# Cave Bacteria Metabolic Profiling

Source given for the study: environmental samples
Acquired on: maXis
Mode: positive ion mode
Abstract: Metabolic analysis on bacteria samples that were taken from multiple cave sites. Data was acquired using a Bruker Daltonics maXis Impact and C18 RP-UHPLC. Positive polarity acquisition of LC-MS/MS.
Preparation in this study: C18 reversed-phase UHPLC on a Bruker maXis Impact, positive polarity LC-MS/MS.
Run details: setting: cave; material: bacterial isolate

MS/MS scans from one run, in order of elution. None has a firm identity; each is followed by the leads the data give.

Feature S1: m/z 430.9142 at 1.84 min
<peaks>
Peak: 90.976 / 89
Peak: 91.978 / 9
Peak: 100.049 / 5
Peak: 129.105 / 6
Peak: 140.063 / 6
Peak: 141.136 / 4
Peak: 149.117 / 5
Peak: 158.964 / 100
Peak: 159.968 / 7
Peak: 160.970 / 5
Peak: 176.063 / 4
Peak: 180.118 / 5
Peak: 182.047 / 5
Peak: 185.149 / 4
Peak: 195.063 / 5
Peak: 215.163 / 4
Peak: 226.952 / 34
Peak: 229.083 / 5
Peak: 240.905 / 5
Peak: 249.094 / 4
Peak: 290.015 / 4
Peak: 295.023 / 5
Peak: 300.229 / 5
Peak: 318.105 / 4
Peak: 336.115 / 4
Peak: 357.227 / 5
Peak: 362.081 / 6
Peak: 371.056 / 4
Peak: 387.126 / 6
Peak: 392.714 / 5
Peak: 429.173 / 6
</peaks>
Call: Reads as salt cluster ion (C6H6O12Na7+).

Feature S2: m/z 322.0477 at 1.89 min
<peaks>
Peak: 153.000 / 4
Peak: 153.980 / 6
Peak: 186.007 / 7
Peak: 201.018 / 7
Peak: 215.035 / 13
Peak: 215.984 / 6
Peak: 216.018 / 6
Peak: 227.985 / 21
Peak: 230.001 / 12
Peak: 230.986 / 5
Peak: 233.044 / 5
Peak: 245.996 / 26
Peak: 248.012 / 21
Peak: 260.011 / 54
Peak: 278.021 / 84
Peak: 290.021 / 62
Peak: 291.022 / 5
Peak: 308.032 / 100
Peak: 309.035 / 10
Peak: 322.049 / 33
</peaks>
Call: Precursor loses CH4O to 290.021. Tentative formulas, best first: C13H12N3O5S+ 0.19.

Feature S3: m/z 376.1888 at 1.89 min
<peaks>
Peak: 84.044 / 15 C4H6NO+
Peak: 102.054 / 11 C4H8NO2+
Peak: 116.070 / 32 C5H10NO2+
Peak: 120.078 / 10 C3H10N3O2+
Peak: 125.070 / 27 C6H9N2O+
Peak: 129.103 / 12 C6H13N2O+
Peak: 135.092 / 9 C8H11N2+
Peak: 136.076 / 14 C8H10NO+
Peak: 150.063 / 10
Peak: 153.064 / 9
Peak: 153.103 / 68 C8H13N2O+
Peak: 155.081 / 46 C7H11N2O2+
Peak: 178.133 / 10 C10H16N3+
Peak: 181.060 / 12 C8H9N2O3+
Peak: 181.096 / 23 C9H13N2O2+
Peak: 182.063 / 10
Peak: 183.076 / 21 C8H11N2O3+
Peak: 193.131 / 9
Peak: 197.124 / 11
Peak: 213.123 / 16 C10H17N2O3+
Peak: 217.105 / 11
Peak: 229.153 / 81 C11H21N2O3+
Peak: 230.156 / 10
Peak: 231.154 / 9
Peak: 233.130 / 15 C13H17N2O2+
Peak: 239.139 / 24 C12H19N2O3+
Peak: 245.091 / 10 C13H13N2O3+
Peak: 246.083 / 15
Peak: 248.173 / 9
Peak: 267.134 / 25 C13H19N2O4+
Peak: 294.180 / 23 C15H24N3O3+ loss of C4H2O2
Peak: 312.190 / 100
Peak: 313.195 / 18
Peak: 340.163 / 10 C19H22N3O3+ loss of 2 H2O
Peak: 341.153 / 13 C19H21N2O4+ loss of H2O + NH3
Peak: 358.179 / 19 C19H24N3O4+ loss of H2O
</peaks>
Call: Ion C19H26N3O5+, likely [M+H]+ of C19H25N3O5; structure open. A better scan would help confirm this.
Structure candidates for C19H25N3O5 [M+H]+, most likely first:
0.50 Pro-Tyr-Pro, O=C(NC(Cc1ccc(O)cc1)C(=O)N1CCCC1C(=O)O)C1CCCN1
0.06 Tyr-Pro-Pro, NC(Cc1ccc(O)cc1)C(=O)N1CCCC1C(=O)N1CCCC1C(=O)O
0.44 something else

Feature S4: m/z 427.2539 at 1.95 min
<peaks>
Peak: 84.082 / 6 C5H10N+
Peak: 86.097 / 8 C5H12N+
Peak: 98.058 / 8
Peak: 98.097 / 6 C6H12N+
Peak: 120.076 / 8 C3H10N3O2+
Peak: 126.054 / 8 C6H8NO2+
Peak: 129.101 / 8 C6H13N2O+
Peak: 133.060 / 6 C4H9N2O3+
Peak: 134.070 / 23 C7H8N3+
Peak: 155.118 / 19 C8H15N2O+
Peak: 156.119 / 6
Peak: 169.134 / 22 C9H17N2O+
Peak: 180.076 / 100 C8H10N3O2+
Peak: 181.080 / 20
Peak: 183.112 / 9 C9H15N2O2+
Peak: 183.148 / 37 C10H19N2O+
Peak: 197.128 / 40 C10H17N2O2+
Peak: 199.108 / 8 C9H15N2O3+
Peak: 208.075 / 8
Peak: 211.145 / 15 C11H19N2O2+
Peak: 213.117 / 7
Peak: 217.117 / 56 C9H17N2O4+
Peak: 235.110 / 6
Peak: 247.152 / 8 C12H23O5+
Peak: 271.066 / 8 C9H11N4O6+
Peak: 293.157 / 18
Peak: 294.156 / 9
Peak: 296.157 / 8 C14H22N3O4+
Peak: 312.069 / 6
Peak: 312.192 / 6 C15H26N3O4+
Peak: 314.171 / 49 C14H24N3O5+
Peak: 315.173 / 16
Peak: 330.077 / 7
Peak: 350.135 / 6
Peak: 383.178 / 6
Peak: 427.252 / 9 C20H35N4O6+ precursor
</peaks>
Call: Ion C20H35N4O6+, likely [M+H]+ of C20H34N4O6; structure open.

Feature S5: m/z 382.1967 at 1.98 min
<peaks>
Peak: 84.046 / 7 C4H6NO+
Peak: 84.079 / 7 C5H10N+
Peak: 87.047 / 7
Peak: 102.053 / 16
Peak: 103.066 / 6
Peak: 108.081 / 14 C7H10N+
Peak: 110.070 / 10 C5H8N3+
Peak: 120.080 / 11 C8H10N+
Peak: 130.049 / 12 C5H8NO3+
Peak: 133.090 / 6
Peak: 136.073 / 19
Peak: 141.101 / 7 C7H13N2O+
Peak: 155.080 / 6 C7H11N2O2+
Peak: 158.090 / 6
Peak: 164.108 / 62 C10H14NO+
Peak: 165.109 / 15
Peak: 179.155 / 11 C11H19N2+
Peak: 189.135 / 7
Peak: 192.103 / 9 C11H14NO2+
Peak: 207.148 / 100 C12H19N2O+
Peak: 208.153 / 16
Peak: 210.013 / 6 C7H4N3O5+
Peak: 220.057 / 6 C6H10N3O6+
Peak: 227.068 / 6 C9H11N2O5+
Peak: 235.143 / 10 C13H19N2O2+
Peak: 240.087 / 8 C11H14NO5+
Peak: 253.160 / 5
Peak: 254.069 / 7
Peak: 258.079 / 6
Peak: 286.141 / 6
Peak: 298.051 / 6
Peak: 313.205 / 6
Peak: 335.091 / 7
Peak: 339.154 / 18 C16H23N2O6+ loss of C2H5N
Peak: 340.068 / 6
Peak: 364.178 / 9
</peaks>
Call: Ion formula probably C18H28N3O6+.

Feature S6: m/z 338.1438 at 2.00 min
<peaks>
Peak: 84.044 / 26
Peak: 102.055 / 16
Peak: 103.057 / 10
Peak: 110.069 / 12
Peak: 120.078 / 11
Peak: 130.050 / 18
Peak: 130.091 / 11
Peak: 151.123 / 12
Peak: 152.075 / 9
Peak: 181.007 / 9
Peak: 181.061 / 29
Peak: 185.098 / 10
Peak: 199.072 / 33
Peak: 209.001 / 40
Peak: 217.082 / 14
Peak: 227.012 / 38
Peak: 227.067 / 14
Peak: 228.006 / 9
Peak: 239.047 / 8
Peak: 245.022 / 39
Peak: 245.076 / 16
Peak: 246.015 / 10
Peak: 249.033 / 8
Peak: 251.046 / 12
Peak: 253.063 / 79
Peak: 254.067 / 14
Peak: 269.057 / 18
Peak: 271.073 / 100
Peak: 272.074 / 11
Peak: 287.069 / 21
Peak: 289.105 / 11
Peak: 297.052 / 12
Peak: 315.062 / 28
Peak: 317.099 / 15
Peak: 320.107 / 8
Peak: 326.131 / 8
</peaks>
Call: Fragments with one fitting formula: 102.055 C4H8NO2+.

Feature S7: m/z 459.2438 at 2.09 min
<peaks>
Peak: 107.049 / 7 C7H7O+
Peak: 136.075 / 21 C8H10NO+
Peak: 155.081 / 9 C7H11N2O2+
Peak: 197.128 / 43 C10H17N2O2+
Peak: 198.131 / 7
Peak: 215.138 / 8 C10H19N2O3+
Peak: 217.118 / 23 C9H17N2O4+
Peak: 233.129 / 5 C13H17N2O2+
Peak: 261.123 / 100
Peak: 262.126 / 21
</peaks>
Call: Ion C20H35N4O8+, likely [M+H]+ of C20H34N4O8; structure open. Likely class: Polypeptides. A better scan would help confirm this.
Structure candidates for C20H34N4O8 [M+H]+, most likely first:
0.07 CCC(C)C(NC(=O)C(N)CCC(=O)O)C(=O)N1CCCC1C(=O)NC(C(=O)O)C(C)O (in silico)
0.05 CC(C)CC(NC(=O)C(N)CCC(=O)O)C(=O)N1CCCC1C(=O)NC(C(=O)O)C(C)O (in silico)
0.88 something else

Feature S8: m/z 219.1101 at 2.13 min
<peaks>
Peak: 103.051 / 9 C3H7N2O2+
Peak: 107.048 / 9 C7H7O+
Peak: 107.064 / 5
Peak: 115.055 / 10 C9H7+
Peak: 117.055 / 10
Peak: 118.064 / 7 C8H8N+
Peak: 127.054 / 5 C10H7+ loss of C2H8N2O2
Peak: 128.047 / 5
Peak: 128.063 / 11
Peak: 130.081 / 5
Peak: 143.072 / 17
Peak: 144.081 / 100 C10H10N+ loss of C2H5NO2
Peak: 145.083 / 36
Peak: 146.059 / 7 C9H8NO+ loss of C3H7NO
Peak: 155.062 / 5 C10H7N2+ loss of C2H8O2
Peak: 172.101 / 4
Peak: 209.002 / 5
</peaks>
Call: Ion C12H15N2O2+, likely [M+H]+ of C12H14N2O2; structure open. A better scan would help confirm this.

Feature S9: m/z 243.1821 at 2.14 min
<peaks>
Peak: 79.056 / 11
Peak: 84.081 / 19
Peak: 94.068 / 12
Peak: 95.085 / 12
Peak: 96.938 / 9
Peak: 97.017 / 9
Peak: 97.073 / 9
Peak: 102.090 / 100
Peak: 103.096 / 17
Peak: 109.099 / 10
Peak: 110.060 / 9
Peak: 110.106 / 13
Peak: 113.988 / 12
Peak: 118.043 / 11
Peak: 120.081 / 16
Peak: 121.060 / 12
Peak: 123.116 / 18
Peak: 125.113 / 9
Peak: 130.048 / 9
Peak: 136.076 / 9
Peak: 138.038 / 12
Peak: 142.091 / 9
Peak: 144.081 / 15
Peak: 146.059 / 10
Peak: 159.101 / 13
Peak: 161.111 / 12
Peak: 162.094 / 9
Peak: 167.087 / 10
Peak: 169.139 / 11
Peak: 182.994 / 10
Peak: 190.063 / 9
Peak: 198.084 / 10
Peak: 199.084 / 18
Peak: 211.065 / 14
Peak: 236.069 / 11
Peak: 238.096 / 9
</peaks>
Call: Fragments with one fitting formula: 103.096 C3H11N4+, 84.081 C5H10N+. Possible markers: 84.081 (lysine or pipecolate immonium).

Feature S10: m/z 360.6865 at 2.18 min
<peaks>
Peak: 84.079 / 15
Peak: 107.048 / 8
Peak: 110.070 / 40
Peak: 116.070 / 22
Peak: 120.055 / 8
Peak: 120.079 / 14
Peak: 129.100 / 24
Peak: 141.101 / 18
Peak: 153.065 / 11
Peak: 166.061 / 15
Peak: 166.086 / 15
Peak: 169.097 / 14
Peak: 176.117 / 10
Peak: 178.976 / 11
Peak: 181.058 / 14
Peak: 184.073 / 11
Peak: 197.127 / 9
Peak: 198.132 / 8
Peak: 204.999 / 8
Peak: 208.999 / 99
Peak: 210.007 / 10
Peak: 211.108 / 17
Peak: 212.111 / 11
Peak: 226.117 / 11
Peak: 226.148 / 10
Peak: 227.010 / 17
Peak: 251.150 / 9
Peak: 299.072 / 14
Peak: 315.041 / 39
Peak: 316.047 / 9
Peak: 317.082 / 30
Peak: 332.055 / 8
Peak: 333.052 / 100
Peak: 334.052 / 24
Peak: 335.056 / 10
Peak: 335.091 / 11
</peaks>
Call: Fragments with one fitting formula: 116.070 C5H10NO2+.

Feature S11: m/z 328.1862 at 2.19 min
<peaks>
Peak: 86.095 / 19 C5H12N+
Peak: 98.096 / 28 C6H12N+
Peak: 107.049 / 24 C7H7O+
Peak: 111.080 / 17 C7H11O+
Peak: 114.089 / 30
Peak: 116.070 / 94 C5H10NO2+
Peak: 126.052 / 17
Peak: 128.107 / 100 C7H14NO+
Peak: 129.067 / 17 C5H9N2O2+
Peak: 139.121 / 32
Peak: 140.129 / 22
Peak: 141.101 / 53 C7H13N2O+
Peak: 151.116 / 17
Peak: 154.072 / 24 C4H12NO5+
Peak: 158.058 / 16
Peak: 162.056 / 16 C9H8NO2+
Peak: 167.117 / 29 C9H15N2O+
Peak: 169.098 / 18 C8H13N2O2+
Peak: 173.090 / 22
Peak: 181.062 / 16 C8H9N2O3+
Peak: 183.153 / 17
Peak: 185.124 / 20
Peak: 187.106 / 24 C8H15N2O3+
Peak: 197.127 / 17 C10H17N2O2+
Peak: 199.075 / 28 C13H11O2+
Peak: 211.107 / 22 C10H15N2O3+
Peak: 213.123 / 97 C10H17N2O3+
Peak: 214.126 / 45
Peak: 215.103 / 28 C9H15N2O4+
Peak: 223.104 / 21
Peak: 226.086 / 16
Peak: 227.017 / 20
Peak: 229.158 / 30
Peak: 305.099 / 16
Peak: 311.133 / 15
Peak: 312.154 / 27 C14H22N3O5+ loss of CH4
</peaks>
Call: Ion formula probably C15H26N3O5+. Another ion of the same compound would help confirm this.

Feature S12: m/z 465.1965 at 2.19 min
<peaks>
Peak: 102.051 / 4
Peak: 116.071 / 15 C5H10NO2+
Peak: 129.099 / 5
Peak: 136.075 / 100 C8H10NO+
Peak: 137.078 / 8
Peak: 147.078 / 6 C5H11N2O3+
Peak: 159.077 / 12 C6H11N2O3+
Peak: 187.071 / 18 C7H11N2O4+
Peak: 188.070 / 11 C11H10NO2+
Peak: 205.095 / 8
Peak: 209.000 / 5
Peak: 214.091 / 5 C6H16NO7+
Peak: 235.112 / 5 C17H15O+
Peak: 239.108 / 4 C16H15O2+
Peak: 261.120 / 10 C9H17N4O5+
Peak: 279.134 / 7 C14H19N2O4+
Peak: 333.052 / 22
Peak: 334.053 / 5
Peak: 350.139 / 4
Peak: 462.221 / 5
Peak: 463.237 / 4
</peaks>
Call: Ion C21H29N4O8+, likely [M+H]+ of C21H28N4O8; structure open. A better scan would help confirm this.

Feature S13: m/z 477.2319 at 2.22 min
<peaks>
Peak: 143.072 / 4 C7H11O3+
Peak: 144.080 / 100 C10H10N+
Peak: 145.084 / 7
Peak: 150.053 / 7
Peak: 151.062 / 7 C6H7N4O+
Peak: 152.063 / 4
Peak: 157.094 / 12
Peak: 168.065 / 6 C8H10NO3+
Peak: 214.051 / 7
Peak: 217.097 / 64 C12H13N2O2+
Peak: 218.100 / 6
Peak: 229.155 / 29 C11H21N2O3+
Peak: 230.155 / 4
Peak: 261.123 / 7 C14H17N2O3+
Peak: 283.104 / 23 C11H15N4O5+
</peaks>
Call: Ion C20H37N4O7S+, likely [M+H]+ of C20H36N4O7S; structure open. A better scan would help confirm this.

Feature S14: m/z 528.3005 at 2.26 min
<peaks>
Peak: 102.055 / 11 C4H8NO2+
Peak: 110.070 / 10 C5H8N3+
Peak: 116.069 / 12
Peak: 134.070 / 20 C7H8N3+
Peak: 156.072 / 13
Peak: 171.113 / 18 C8H15N2O2+
Peak: 183.149 / 100 C10H19N2O+
Peak: 184.107 / 10 C8H14N3O2+
Peak: 184.153 / 27
Peak: 199.106 / 16
Peak: 203.101 / 24
Peak: 211.142 / 57
Peak: 212.102 / 10 C9H14N3O3+
Peak: 217.080 / 10
Peak: 217.119 / 70 C9H17N2O4+
Peak: 218.121 / 14
Peak: 222.123 / 10 C11H16N3O2+
Peak: 227.104 / 11 C10H15N2O4+
Peak: 231.112 / 10
Peak: 251.114 / 16
Peak: 257.115 / 13
Peak: 261.123 / 24
Peak: 268.106 / 13
Peak: 268.140 / 11
Peak: 268.186 / 13 C10H26N3O5+
Peak: 269.163 / 11
Peak: 294.184 / 10 C15H24N3O3+
Peak: 300.154 / 11
Peak: 312.190 / 61
Peak: 313.196 / 13
Peak: 318.164 / 31
Peak: 333.048 / 11
Peak: 403.341 / 12
Peak: 466.179 / 10
Peak: 511.290 / 10
Peak: 528.297 / 15 C24H42N5O8+ precursor
</peaks>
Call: Ion C24H42N5O8+, likely [M+H]+ of C24H41N5O8; structure open. A better scan would help confirm this.

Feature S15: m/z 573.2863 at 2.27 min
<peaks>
Peak: 102.056 / 8 C4H8NO2+
Peak: 120.079 / 18 C8H10N+
Peak: 129.102 / 15 C6H13N2O+
Peak: 171.070 / 9
Peak: 173.129 / 7 C8H17N2O2+
Peak: 187.106 / 21
Peak: 197.127 / 9 C10H17N2O2+
Peak: 199.071 / 8
Peak: 199.109 / 44 C9H15N2O3+
Peak: 216.097 / 17 C8H14N3O4+
Peak: 217.080 / 14
Peak: 217.134 / 30 C13H17N2O+
Peak: 225.121 / 11 C6H17N4O5+
Peak: 226.118 / 7 C10H16N3O3+
Peak: 227.102 / 100
Peak: 228.105 / 13
Peak: 228.132 / 13
Peak: 234.108 / 22 C8H16N3O5+
Peak: 240.137 / 7
Peak: 244.129 / 6 C10H18N3O4+
Peak: 245.129 / 19 C14H17N2O2+
Peak: 268.091 / 23
Peak: 296.082 / 7
Peak: 311.134 / 8
Peak: 312.157 / 9
Peak: 314.140 / 8
Peak: 329.186 / 10 C19H25N2O3+
Peak: 331.161 / 24
Peak: 333.049 / 9
Peak: 339.162 / 8
Peak: 340.188 / 12
Peak: 391.119 / 6 C12H19N6O9+
Peak: 428.212 / 33
Peak: 454.222 / 9 C21H32N3O8+
Peak: 570.296 / 7
Peak: 573.287 / 19 C24H41N6O10+ precursor
</peaks>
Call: Ion C24H41N6O10+, likely [M+H]+ of C24H40N6O10; structure open.

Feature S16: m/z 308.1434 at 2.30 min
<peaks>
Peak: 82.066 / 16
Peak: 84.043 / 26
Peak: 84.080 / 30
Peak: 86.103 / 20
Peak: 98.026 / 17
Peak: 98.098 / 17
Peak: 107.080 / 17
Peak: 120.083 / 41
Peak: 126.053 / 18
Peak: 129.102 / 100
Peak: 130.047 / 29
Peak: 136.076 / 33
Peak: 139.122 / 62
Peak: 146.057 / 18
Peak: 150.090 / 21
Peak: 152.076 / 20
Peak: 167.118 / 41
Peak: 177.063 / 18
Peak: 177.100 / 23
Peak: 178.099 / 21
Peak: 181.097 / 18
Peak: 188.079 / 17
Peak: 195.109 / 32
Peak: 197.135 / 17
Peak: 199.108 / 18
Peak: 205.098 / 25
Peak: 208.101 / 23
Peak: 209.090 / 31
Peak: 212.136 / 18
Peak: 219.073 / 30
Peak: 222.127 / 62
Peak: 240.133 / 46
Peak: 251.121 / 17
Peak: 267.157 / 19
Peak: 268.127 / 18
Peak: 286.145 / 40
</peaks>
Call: Fragments with one fitting formula: 107.080 C3H11N2O2+, 98.098 C6H12N+, 98.026 C4H4NO2+, 84.080 C5H10N+, 82.066 C5H8N+. Possible markers: 84.080 (lysine or pipecolate immonium).
